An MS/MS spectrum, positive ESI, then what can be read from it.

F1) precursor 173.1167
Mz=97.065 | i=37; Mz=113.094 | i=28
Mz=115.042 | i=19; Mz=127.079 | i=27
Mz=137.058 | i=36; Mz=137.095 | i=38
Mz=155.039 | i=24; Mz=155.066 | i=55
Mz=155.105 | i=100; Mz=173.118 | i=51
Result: Likely formula C9H16O3 ([M+H]+, ion C9H17O3+). Retention 107 s.

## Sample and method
Organism listed for the study: Homo sapiens
Acquired on: maXis
Preparation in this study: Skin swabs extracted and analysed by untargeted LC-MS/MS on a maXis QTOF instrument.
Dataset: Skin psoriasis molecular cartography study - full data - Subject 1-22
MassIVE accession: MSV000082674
